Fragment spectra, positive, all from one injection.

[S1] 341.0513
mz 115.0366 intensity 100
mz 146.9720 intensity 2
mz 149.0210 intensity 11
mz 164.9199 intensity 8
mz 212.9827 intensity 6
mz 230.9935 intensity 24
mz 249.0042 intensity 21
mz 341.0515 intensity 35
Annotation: [M+Na]+ of C9H18O10S; probably O=S(=O)(O)CC1OC(OCC(O)CO)C(O)C(O)C1O or a near isomer. Class: Glycerolipids. Elutes at 38 s.
Peaks: m/z 115.0366 C3H8NaO3+; m/z 249.0042 C6H10NaO7S+ (C3H8O3 lost); m/z 341.0515 precursor
Ranked candidates for C9H18O10S [M+Na]+: O=S(=O)(O)CC1OC(OCC(O)CO)C(O)C(O)C1O (0.70); O=S(=O)(O)CC1OC(OC(CO)CO)C(O)C(O)C1O (0.13); not listed (0.17)

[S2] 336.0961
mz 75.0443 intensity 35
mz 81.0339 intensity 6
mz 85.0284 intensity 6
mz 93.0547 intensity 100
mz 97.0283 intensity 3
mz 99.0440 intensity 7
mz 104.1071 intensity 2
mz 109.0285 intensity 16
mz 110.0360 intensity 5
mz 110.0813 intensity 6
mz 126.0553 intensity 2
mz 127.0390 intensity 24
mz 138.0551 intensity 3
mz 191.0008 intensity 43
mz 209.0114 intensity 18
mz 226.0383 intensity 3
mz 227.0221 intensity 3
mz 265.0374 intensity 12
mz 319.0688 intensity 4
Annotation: [M+NH4]+ of C9H18O10S; a weak lead is O=S(=O)(O)CC1OC(OCC(O)CO)C(O)C(O)C1O or something close to it. Elutes at 44 s.
Peaks: m/z 75.0443 C3H7O2+; m/z 81.0339 C5H5O+; m/z 85.0284 C4H5O2+; m/z 93.0547 C3H9O3+; m/z 99.0440 C5H7O2+; m/z 109.0285 C6H5O2+; m/z 127.0390 C6H7O3+; m/z 191.0008 C6H7O5S+ (C3H15NO5 lost); m/z 209.0114 C6H9O6S+ (C3H13NO4 lost); m/z 265.0374 C9H13O7S+ (H9NO3 lost)
Ranked candidates for C9H18O10S [M+NH4]+: O=S(=O)(O)CC1OC(OCC(O)CO)C(O)C(O)C1O (0.68); O=S(=O)(O)CC1OC(OC(CO)CO)C(O)C(O)C1O (0.09); not listed (0.23)

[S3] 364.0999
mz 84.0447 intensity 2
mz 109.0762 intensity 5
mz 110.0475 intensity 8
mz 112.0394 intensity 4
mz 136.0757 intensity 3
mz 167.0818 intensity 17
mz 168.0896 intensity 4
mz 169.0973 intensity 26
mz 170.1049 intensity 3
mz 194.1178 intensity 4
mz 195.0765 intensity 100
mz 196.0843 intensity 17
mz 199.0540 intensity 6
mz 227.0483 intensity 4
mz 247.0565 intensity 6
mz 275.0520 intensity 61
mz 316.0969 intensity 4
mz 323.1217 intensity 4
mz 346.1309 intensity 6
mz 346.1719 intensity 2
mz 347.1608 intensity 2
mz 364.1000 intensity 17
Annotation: Tentative composition C15H19NNaO8+. Another ion of the same compound would help confirm this. Elutes at 217 s.

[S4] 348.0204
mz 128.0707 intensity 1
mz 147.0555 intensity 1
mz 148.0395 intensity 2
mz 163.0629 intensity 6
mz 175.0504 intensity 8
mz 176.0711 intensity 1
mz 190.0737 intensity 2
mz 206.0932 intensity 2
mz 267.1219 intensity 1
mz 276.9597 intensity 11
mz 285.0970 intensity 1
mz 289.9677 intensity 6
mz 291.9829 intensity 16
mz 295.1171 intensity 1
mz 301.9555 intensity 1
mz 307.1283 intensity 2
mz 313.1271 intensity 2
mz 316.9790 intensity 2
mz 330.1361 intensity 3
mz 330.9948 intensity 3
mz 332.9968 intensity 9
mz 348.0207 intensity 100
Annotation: Neutral losses: NH3 to 330.9948, CH5N to 316.9790. Ranked ion formulas (unconfirmed): C8H12N3NaO9P+, score 0.53; C15H11ClN3O3S+, score 0.46. The first would be C8H12N3O9P as [M+Na]+. Assuming C8H12N3NaO9P+: fragment formulas: 330.9948 C8H9N2NaO9P+, 316.9790 C7H7N2NaO9P+, 291.9829 C6H8NNaO9P+, 289.9677 C6H6NNaO9P+, 148.0395 C8H6NO2+, 147.0555 C8H7N2O+, 128.0707 C6H10NO2+. Elutes at 223 s.

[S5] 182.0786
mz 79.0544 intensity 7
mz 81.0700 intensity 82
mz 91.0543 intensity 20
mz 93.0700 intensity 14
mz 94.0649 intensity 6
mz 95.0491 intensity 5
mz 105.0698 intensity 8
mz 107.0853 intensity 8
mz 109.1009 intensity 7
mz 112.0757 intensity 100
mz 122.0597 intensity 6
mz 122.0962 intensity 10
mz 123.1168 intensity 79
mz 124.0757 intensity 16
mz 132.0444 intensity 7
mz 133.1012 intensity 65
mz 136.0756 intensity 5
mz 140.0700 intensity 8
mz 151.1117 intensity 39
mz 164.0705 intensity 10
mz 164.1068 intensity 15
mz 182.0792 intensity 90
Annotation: Likely formula C7H13NO3 ([M+Na]+, ion C7H13NNaO3+). Another ion of the same compound would help confirm this. Elutes at 157 s.
Peaks: m/z 79.0544 C6H7+ (CH6NNaO3 lost); m/z 81.0700 C6H9+ (CH4NNaO3 lost); m/z 91.0543 C7H7+ (H6NNaO3 lost); m/z 93.0700 C7H9+ (H4NNaO3 lost); m/z 94.0649 C6H8N+ (CH5NaO3 lost); m/z 95.0491 C6H7O+ (CH6NNaO2 lost); m/z 112.0757 C6H10NO+ (CH3NaO2 lost); m/z 122.0597 C7H8NO+ (H5NaO2 lost); m/z 124.0757 C7H10NO+ (H3NaO2 lost); m/z 140.0700 C7H10NO2+ (H3NaO lost); m/z 182.0792 precursor

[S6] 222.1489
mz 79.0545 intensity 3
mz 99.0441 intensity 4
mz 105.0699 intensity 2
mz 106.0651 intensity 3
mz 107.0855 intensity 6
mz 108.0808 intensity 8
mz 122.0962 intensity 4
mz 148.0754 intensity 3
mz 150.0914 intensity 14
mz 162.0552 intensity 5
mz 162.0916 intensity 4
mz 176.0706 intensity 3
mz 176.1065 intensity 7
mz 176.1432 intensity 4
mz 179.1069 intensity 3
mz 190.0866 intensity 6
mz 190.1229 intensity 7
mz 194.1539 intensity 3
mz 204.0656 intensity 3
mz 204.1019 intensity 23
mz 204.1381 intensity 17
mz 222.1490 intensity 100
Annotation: The ion is C13H20NO2+. Elutes at 223 s.
Peaks: m/z 79.0545 C6H7+ (C7H13NO2 lost); m/z 99.0441 C5H7O2+ (C8H13N lost); m/z 105.0699 C8H9+ (C5H11NO2 lost); m/z 106.0651 C7H8N+ (C6H12O2 lost); m/z 107.0855 C8H11+ (C5H9NO2 lost); m/z 108.0808 C7H10N+ (C6H10O2 lost); m/z 122.0962 C8H12N+ (C5H8O2 lost); m/z 148.0754 C9H10NO+ (C4H10O lost); m/z 150.0914 C9H12NO+ (C4H8O lost); m/z 162.0916 C10H12NO+ (C3H8O lost); m/z 176.1065 C11H14NO+ (C2H6O lost); m/z 176.1432 C12H18N+ (CH2O2 lost); m/z 179.1069 C11H15O2+ (C2H5N lost); m/z 190.1229 C12H16NO+ (CH4O lost); m/z 194.1539 C12H20NO+ (CO lost); m/z 204.1381 C13H18NO+ (H2O lost); m/z 222.1490 precursor

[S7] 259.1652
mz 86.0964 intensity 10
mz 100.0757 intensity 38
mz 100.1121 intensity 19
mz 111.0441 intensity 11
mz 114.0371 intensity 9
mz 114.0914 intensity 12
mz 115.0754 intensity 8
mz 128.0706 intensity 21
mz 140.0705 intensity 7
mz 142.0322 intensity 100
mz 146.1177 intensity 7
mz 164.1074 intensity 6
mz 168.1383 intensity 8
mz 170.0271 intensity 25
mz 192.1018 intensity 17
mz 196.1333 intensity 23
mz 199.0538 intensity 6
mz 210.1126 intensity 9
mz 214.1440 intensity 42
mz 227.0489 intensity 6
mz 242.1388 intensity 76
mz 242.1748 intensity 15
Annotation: Likely formula C12H22N2O4 ([M+H]+, ion C12H23N2O4+). Elutes at 214 s.
Peaks: m/z 86.0964 C5H12N+ (C7H11NO4 lost); m/z 100.0757 C5H10NO+ (C7H13NO3 lost); m/z 100.1121 C6H14N+ (C6H9NO4 lost); m/z 111.0441 C6H7O2+ (C6H16N2O2 lost); m/z 114.0914 C6H12NO+ (C6H11NO3 lost); m/z 115.0754 C6H11O2+ (C6H12N2O2 lost); m/z 128.0706 C6H10NO2+ (C6H13NO2 lost); m/z 140.0705 C7H10NO2+ (C5H13NO2 lost); m/z 146.1177 C7H16NO2+ (C5H7NO2 lost); m/z 164.1074 C10H14NO+ (C2H9NO3 lost); m/z 168.1383 C10H18NO+ (C2H5NO3 lost); m/z 192.1018 C11H14NO2+ (CH9NO2 lost); m/z 196.1333 C11H18NO2+ (CH5NO2 lost); m/z 210.1126 C11H16NO3+ (CH7NO lost); m/z 214.1440 C11H20NO3+ (CH3NO lost); m/z 242.1388 C12H20NO4+ (NH3 lost)

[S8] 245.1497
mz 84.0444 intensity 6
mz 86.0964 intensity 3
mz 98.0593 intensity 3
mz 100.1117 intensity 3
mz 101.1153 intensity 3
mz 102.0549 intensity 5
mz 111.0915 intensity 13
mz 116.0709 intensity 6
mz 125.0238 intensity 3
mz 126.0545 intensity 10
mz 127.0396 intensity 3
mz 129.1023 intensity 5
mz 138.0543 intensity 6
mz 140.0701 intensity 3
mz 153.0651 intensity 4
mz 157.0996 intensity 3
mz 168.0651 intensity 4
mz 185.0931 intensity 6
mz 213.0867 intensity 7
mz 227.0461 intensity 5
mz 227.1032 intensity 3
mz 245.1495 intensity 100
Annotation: Tentative composition C11H21N2O4+. Class: Carboxylic acids and derivatives. Elutes at 57 s.
Peaks: m/z 84.0444 C4H6NO+ (C7H15NO3 lost); m/z 86.0964 C5H12N+ (C6H9NO4 lost); m/z 98.0593 C5H8NO+ (C6H13NO3 lost); m/z 100.1117 C6H14N+ (C5H7NO4 lost); m/z 102.0549 C4H8NO2+ (C7H13NO2 lost); m/z 111.0915 C6H11N2+ (C5H10O4 lost); m/z 116.0709 C5H10NO2+ (C6H11NO2 lost); m/z 125.0238 C6H5O3+ (C5H16N2O lost); m/z 126.0545 C6H8NO2+ (C5H13NO2 lost); m/z 127.0396 C6H7O3+ (C5H14N2O lost); m/z 129.1023 C6H13N2O+ (C5H8O3 lost); m/z 140.0701 C7H10NO2+ (C4H11NO2 lost); m/z 168.0651 C8H10NO3+ (C3H11NO lost); m/z 185.0931 C8H13N2O3+ (C3H8O lost); m/z 245.1495 precursor

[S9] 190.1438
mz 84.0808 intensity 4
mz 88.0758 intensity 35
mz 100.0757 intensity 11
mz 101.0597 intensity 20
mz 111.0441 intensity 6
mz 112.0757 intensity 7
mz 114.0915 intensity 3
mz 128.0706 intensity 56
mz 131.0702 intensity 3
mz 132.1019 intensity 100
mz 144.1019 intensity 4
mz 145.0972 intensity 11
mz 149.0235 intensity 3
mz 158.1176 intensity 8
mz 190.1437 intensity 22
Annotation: Likely formula C9H19NO3 ([M+H]+, ion C9H20NO3+). Elutes at 54 s.
Peaks: m/z 84.0808 C5H10N+ (C4H10O3 lost); m/z 88.0758 C4H10NO+ (C5H10O2 lost); m/z 100.0757 C5H10NO+ (C4H10O2 lost); m/z 101.0597 C5H9O2+ (C4H11NO lost); m/z 112.0757 C6H10NO+ (C3H10O2 lost); m/z 128.0706 C6H10NO2+ (C3H10O lost); m/z 132.1019 C6H14NO2+ (C3H6O lost); m/z 158.1176 C8H16NO2+ (CH4O lost); m/z 190.1437 precursor
Ranked candidates for C9H19NO3 [M+H]+: CC(=O)CC(C)NCCOCCO (in silico) (0.04); 4-(dimethylamino)-6-methoxy-2-methyloxan-3-ol, COC1CC(N(C)C)C(O)C(C)O1 (0.03); CC(C)CC(NC(C)CO)C(=O)O (0.03); not listed (0.90)

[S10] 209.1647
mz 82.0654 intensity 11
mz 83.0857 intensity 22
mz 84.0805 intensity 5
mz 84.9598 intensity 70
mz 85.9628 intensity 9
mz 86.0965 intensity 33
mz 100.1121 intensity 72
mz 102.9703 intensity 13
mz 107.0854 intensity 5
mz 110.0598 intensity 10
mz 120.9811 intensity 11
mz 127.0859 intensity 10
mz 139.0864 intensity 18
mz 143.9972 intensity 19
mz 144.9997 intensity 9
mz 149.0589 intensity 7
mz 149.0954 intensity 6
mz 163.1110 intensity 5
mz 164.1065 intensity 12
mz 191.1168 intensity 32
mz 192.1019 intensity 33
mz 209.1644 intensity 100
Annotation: The ion is C12H21N2O+. Elutes at 183 s.

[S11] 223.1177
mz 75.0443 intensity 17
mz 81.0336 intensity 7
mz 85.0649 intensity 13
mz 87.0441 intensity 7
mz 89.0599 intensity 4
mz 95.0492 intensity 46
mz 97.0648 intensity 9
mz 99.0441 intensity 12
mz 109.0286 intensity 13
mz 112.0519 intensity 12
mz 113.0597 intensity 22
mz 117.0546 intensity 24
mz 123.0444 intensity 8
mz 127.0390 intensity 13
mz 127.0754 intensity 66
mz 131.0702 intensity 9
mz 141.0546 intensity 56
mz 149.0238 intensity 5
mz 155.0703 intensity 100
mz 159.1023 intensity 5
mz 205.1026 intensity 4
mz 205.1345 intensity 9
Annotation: Likely formula C9H18O6 ([M+H]+, ion C9H19O6+). A better scan would help confirm this. Elutes at 169 s.
Peaks: m/z 75.0443 C3H7O2+ (C6H12O4 lost); m/z 81.0336 C5H5O+ (C4H14O5 lost); m/z 85.0649 C5H9O+ (C4H10O5 lost); m/z 87.0441 C4H7O2+ (C5H12O4 lost); m/z 95.0492 C6H7O+ (C3H12O5 lost); m/z 97.0648 C6H9O+ (C3H10O5 lost); m/z 99.0441 C5H7O2+ (C4H12O4 lost); m/z 109.0286 C6H5O2+ (C3H14O4 lost); m/z 113.0597 C6H9O2+ (C3H10O4 lost); m/z 117.0546 C5H9O3+ (C4H10O3 lost); m/z 123.0444 C7H7O2+ (C2H12O4 lost); m/z 127.0390 C6H7O3+ (C3H12O3 lost); m/z 127.0754 C7H11O2+ (C2H8O4 lost); m/z 131.0702 C6H11O3+ (C3H8O3 lost); m/z 141.0546 C7H9O3+ (C2H10O3 lost); m/z 155.0703 C8H11O3+ (CH8O3 lost); m/z 159.1023 C8H15O3+ (CH2O2 + H2O lost)

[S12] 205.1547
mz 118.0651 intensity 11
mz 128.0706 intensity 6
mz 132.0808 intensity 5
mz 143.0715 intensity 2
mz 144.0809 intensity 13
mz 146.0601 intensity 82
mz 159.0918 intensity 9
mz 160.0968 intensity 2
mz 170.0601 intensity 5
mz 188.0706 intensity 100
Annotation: Tentative composition C9H21N2O3+. The call may need more than this one scan. Some main peaks are unassigned, so the spectrum may be mixed. Elutes at 155 s.

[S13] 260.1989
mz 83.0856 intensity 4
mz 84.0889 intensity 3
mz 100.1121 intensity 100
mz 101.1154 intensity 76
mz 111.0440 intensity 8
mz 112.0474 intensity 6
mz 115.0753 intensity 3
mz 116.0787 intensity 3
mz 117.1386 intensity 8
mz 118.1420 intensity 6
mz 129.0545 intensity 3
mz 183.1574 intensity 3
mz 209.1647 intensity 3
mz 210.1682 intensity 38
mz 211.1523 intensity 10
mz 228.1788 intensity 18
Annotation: Low-mass fragments fit 100.1121 C6H14N+. Elutes at 194 s.

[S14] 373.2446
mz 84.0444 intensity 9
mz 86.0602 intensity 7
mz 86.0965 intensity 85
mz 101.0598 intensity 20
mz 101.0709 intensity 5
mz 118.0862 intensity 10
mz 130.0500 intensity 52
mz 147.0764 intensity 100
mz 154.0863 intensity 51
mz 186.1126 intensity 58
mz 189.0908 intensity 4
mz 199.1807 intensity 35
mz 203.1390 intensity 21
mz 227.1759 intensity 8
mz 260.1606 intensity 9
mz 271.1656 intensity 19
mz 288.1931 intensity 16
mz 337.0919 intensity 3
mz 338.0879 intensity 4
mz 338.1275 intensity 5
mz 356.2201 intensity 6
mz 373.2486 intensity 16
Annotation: [M+H]+ of C17H32N4O5; a weak lead is Ile-Ile-Gln, CCC(C)C(N)C(=O)NC(C(=O)NC(CCC(N)=O)C(=O)O)C(C)CC or something close to it. Class: Polypeptides. Elutes at 147 s.
Peaks: m/z 84.0444 C4H6NO+; m/z 86.0602 C4H8NO+; m/z 86.0965 C5H12N+; m/z 101.0598 C5H9O2+; m/z 101.0709 C4H9N2O+; m/z 118.0862 C5H12NO2+; m/z 130.0500 C5H8NO3+; m/z 147.0764 C5H11N2O3+; m/z 154.0863 C8H12NO2+; m/z 186.1126 C9H16NO3+ (C8H17N3O2 lost); m/z 189.0908 C12H13O2+ (C5H20N4O3 lost); m/z 199.1807 C11H23N2O+ (C6H10N2O4 lost); m/z 203.1390 C9H19N2O3+ (C8H14N2O2 lost); m/z 227.1759 C12H23N2O2+ (C5H10N2O3 lost); m/z 260.1606 C11H22N3O4+ (C6H11NO lost); m/z 271.1656 C13H23N2O4+ (C4H10N2O lost); m/z 373.2486 precursor
Ranked candidates for C17H32N4O5 [M+H]+: Leu-Leu-Gln, CC(C)CC(N)C(=O)NC(CC(C)C)C(=O)NC(CCC(N)=O)C(=O)O (0.12); Ile-Ile-Gln, CCC(C)C(N)C(=O)NC(C(=O)NC(CCC(N)=O)C(=O)O)C(C)CC (0.09); Leu-Ile-Gln, CCC(C)C(NC(=O)C(N)CC(C)C)C(=O)NC(CCC(N)=O)C(=O)O (0.08); Ile-Leu-Gln, CCC(C)C(N)C(=O)NC(CC(C)C)C(=O)NC(CCC(N)=O)C(=O)O (0.07); not listed (0.64)

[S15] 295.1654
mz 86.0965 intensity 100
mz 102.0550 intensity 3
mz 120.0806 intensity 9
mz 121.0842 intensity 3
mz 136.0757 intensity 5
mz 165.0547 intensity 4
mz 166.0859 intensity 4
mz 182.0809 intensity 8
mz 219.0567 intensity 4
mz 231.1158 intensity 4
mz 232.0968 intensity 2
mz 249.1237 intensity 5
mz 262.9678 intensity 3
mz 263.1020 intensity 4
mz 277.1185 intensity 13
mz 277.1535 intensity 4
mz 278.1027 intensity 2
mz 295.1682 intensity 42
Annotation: [M+H]+ of C15H22N2O4; a weak lead is H-Leu-Tyr-OH, CC(C)CC(N)C(=O)NC(Cc1ccc(O)cc1)C(=O)O or something close to it. Class: Carboxylic acids and derivatives. Elutes at 162 s.
Peaks: m/z 86.0965 C5H12N+; m/z 120.0806 C8H10N+ (C7H13NO4 lost); m/z 136.0757 C8H10NO+ (C7H13NO3 lost); m/z 182.0809 C9H12NO3+ (C6H11NO lost); m/z 249.1237 C13H17N2O3+ (C2H6O lost); m/z 295.1682 precursor
Ranked candidates for C15H22N2O4 [M+H]+: H-Leu-Tyr-OH, CC(C)CC(N)C(=O)NC(Cc1ccc(O)cc1)C(=O)O (0.53); Ile-Tyr, CCC(C)C(N)C(=O)NC(Cc1ccc(O)cc1)C(=O)O (0.11); not listed (0.36)

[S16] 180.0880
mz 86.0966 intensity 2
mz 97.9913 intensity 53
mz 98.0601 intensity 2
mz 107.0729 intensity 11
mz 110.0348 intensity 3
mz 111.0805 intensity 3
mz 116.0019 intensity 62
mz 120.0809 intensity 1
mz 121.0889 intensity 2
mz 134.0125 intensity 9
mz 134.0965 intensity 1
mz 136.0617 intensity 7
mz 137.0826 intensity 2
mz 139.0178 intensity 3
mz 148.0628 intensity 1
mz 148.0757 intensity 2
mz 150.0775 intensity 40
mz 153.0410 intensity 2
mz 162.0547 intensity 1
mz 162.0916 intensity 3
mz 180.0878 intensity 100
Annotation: Tentative composition C7H10N5O+. The call may need more than this one scan. Elutes at 65 s.

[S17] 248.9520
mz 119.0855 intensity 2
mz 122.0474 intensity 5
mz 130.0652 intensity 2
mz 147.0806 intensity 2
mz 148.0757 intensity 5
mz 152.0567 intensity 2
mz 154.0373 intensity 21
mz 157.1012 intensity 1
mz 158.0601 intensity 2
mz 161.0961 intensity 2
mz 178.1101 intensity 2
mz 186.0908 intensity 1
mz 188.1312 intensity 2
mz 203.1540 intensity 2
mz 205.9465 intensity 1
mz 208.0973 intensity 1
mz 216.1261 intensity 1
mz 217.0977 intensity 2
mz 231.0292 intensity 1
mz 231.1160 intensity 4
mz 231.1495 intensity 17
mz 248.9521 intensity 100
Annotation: Unknown. Elutes at 224 s.

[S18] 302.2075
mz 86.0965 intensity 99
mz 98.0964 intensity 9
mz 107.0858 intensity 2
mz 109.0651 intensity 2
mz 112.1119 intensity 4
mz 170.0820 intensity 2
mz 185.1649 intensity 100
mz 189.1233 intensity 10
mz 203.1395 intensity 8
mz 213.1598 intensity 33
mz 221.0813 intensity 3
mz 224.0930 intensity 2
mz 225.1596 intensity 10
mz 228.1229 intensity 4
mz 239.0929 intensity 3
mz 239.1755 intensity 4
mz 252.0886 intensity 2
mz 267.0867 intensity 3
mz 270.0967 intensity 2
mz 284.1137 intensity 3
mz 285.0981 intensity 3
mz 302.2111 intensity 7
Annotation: Tentative composition C14H28N3O4+. The call may need more than this one scan. Elutes at 190 s.
Peaks: m/z 86.0965 C5H12N+; m/z 98.0964 C6H12N+; m/z 185.1649 C10H21N2O+ (C4H7NO3 lost); m/z 189.1233 C8H17N2O3+ (C6H11NO lost); m/z 203.1395 C9H19N2O3+ (C5H9NO lost); m/z 213.1598 C11H21N2O2+ (C3H7NO2 lost); m/z 225.1596 C12H21N2O2+ (C2H7NO2 lost); m/z 239.1755 C13H23N2O2+ (CH5NO2 lost); m/z 302.2111 precursor

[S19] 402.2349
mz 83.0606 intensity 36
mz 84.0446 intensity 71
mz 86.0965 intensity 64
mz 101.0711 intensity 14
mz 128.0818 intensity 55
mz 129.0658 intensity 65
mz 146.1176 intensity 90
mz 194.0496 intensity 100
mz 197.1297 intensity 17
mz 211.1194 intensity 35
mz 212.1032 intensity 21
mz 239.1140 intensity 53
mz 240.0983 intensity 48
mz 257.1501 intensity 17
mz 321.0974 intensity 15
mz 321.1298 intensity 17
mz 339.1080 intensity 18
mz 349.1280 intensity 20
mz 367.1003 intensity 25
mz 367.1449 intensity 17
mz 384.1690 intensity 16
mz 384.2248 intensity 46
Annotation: Likely formula C17H31N5O6 ([M+H]+, ion C17H32N5O6+). Elutes at 213 s.
Peaks: m/z 83.0606 C4H7N2+; m/z 84.0446 C4H6NO+; m/z 86.0965 C5H12N+; m/z 101.0711 C4H9N2O+; m/z 128.0818 C5H10N3O+; m/z 129.0658 C5H9N2O2+; m/z 146.1176 C7H16NO2+; m/z 211.1194 C9H15N4O2+ (C8H17NO4 lost); m/z 212.1032 C9H14N3O3+ (C8H18N2O3 lost); m/z 239.1140 C10H15N4O3+ (C7H17NO3 lost); m/z 240.0983 C10H14N3O4+ (C7H18N2O2 lost); m/z 257.1501 C12H21N2O4+ (C5H11N3O2 lost); m/z 384.2248 C17H30N5O5+ (H2O lost)
Ranked candidates for C17H31N5O6 [M+H]+: COC(=O)C(CC(C)C)NC(=O)C(CCC(N)=O)NC(=O)C(N)CCC(N)=O (in silico) (0.13); CCC(C)C(NC(=O)C(CCC(N)=O)NC(=O)C(N)CCC(N)=O)C(=O)OC (in silico) (0.03); not listed (0.84)

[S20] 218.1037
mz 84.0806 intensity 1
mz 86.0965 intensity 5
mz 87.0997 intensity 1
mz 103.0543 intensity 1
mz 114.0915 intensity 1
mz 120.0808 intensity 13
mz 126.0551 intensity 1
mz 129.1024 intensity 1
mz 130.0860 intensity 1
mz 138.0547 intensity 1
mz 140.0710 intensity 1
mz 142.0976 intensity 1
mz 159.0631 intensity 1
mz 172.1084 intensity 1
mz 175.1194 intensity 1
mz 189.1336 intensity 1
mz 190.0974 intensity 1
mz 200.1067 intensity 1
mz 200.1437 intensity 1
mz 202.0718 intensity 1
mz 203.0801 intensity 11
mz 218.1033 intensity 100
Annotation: Ranked ion formulas (unconfirmed): C10H12N5O+, score 0.94. Assuming C10H12N5O+: fragments: 202.0718 C9H8N5O+, 120.0808 C8H10N+. Elutes at 169 s.

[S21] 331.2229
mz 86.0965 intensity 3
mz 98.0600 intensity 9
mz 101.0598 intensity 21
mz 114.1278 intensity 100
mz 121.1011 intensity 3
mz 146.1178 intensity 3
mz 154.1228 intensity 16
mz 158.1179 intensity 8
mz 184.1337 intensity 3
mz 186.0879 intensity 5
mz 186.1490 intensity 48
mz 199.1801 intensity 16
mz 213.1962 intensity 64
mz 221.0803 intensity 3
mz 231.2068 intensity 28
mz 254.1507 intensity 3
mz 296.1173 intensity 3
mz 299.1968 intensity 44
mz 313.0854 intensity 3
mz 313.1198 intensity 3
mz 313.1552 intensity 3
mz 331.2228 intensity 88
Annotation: Likely formula C16H30N2O5 ([M+H]+, ion C16H31N2O5+). Elutes at 211 s.
Peaks: m/z 98.0600 C5H8NO+; m/z 101.0598 C5H9O2+; m/z 114.1278 C7H16N+; m/z 154.1228 C9H16NO+ (C7H15NO4 lost); m/z 158.1179 C8H16NO2+ (C8H15NO3 lost); m/z 186.1490 C10H20NO2+ (C6H11NO3 lost); m/z 199.1801 C11H23N2O+ (C5H8O4 lost); m/z 213.1962 C12H25N2O+ (C4H6O4 lost); m/z 231.2068 C12H27N2O2+ (C4H4O3 lost); m/z 299.1968 C15H27N2O4+ (CH4O lost); m/z 331.2228 precursor

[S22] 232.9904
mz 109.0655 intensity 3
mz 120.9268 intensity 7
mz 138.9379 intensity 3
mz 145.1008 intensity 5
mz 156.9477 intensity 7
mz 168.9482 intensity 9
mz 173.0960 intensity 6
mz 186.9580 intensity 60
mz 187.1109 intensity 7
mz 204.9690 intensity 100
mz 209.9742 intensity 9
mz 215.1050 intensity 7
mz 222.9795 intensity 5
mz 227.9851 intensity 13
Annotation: Likely inorganic or metal-containing ion. Elutes at 45 s.

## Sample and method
Source given for the study: environmental samples
MS platform: Q Exactive
Preparation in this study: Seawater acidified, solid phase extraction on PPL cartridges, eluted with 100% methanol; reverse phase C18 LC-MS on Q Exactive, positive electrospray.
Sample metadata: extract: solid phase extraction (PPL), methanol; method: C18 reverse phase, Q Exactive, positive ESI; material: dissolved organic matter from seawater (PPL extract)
Dataset: Lab ETNP 2017 and 2018
Tags: DOM, marine metabolomes
Repository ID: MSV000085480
